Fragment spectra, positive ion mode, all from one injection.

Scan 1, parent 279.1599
279.158 [391][C16H23O4+ (precursor)] 261.221 [29] 261.186 [31] 261.148 [51][C16H21O3+] 261.112 [46] 233.117 [31] 221.117 [49][C13H17O3+] 191.106 [31] 151.113 [30] 149.024 [999][C8H5O3+] 137.097 [63][C9H13O+] 123.080 [43][C8H11O+] 121.102 [31] 109.101 [58][C8H13+]
-> Ion C16H23O4+, likely [M+H]+ of C16H22O4; structure open. RT = 9.6 min.
Chance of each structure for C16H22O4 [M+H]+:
- Dibutyl phthalate, CCCCOC(=O)c1ccccc1C(=O)OCCCC: 0.30
- Diisobutyl phthalate, CC(C)COC(=O)c1ccccc1C(=O)OCC(C)C: 0.07
- MEHP, CCCCC(CC)COC(=O)c1ccccc1C(=O)O: 0.05
- something else: 0.58

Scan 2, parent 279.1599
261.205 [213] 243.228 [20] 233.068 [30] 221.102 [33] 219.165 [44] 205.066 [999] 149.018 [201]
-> Composition C16H23O4+; not identified further. This scan alone may not settle the call. Much of the strong signal is not assigned to this ion. RT = 9.6 min

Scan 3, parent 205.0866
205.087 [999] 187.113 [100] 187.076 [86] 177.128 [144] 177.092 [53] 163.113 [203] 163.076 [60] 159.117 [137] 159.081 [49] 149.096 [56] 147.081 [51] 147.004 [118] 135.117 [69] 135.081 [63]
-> Best ion formula, uncertain: C12H13O3+. This scan alone may not settle the call. RT = 9.7 min

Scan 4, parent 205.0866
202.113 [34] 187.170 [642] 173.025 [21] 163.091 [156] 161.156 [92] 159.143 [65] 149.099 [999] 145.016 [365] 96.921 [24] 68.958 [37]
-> Best ion formula, uncertain: C12H13O3+. This scan alone may not settle the call. Much of the strong signal is not assigned to this ion. RT = 9.8 min

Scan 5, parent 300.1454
283.119 [999][C15H15N4O2+] 282.272 [460] 268.210 [49] 265.270 [65] 264.170 [92] 254.260 [77] 242.234 [64] 241.203 [105] 240.273 [101] 237.256 [99]
-> Best ion formula, uncertain: C15H18N5O2+. RT = 9.8 min

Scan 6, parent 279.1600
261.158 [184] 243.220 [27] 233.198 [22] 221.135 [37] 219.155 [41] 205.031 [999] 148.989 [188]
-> Composition C16H23O4+; not identified further. This scan alone may not settle the call. Much of the strong signal is not assigned to this ion. RT = 9.8 min

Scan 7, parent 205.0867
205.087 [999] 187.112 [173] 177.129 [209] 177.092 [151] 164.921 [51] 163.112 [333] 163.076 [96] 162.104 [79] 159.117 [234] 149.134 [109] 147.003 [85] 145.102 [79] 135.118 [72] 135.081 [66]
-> Best ion formula, uncertain: C12H13O3+. This scan alone may not settle the call. RT = 10.0 min

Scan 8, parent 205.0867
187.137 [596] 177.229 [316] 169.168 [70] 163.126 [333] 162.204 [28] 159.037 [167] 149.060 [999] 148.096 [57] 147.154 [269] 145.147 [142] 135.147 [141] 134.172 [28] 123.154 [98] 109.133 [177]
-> Best ion formula, uncertain: C12H13O3+. This scan alone may not settle the call. Much of the strong signal is not assigned to this ion. RT = 10.0 min

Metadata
Mass spectrometer: LTQ Velos ETD
Run type: blank
Method: lipidomics LC-MS/MS positive mode
Dataset: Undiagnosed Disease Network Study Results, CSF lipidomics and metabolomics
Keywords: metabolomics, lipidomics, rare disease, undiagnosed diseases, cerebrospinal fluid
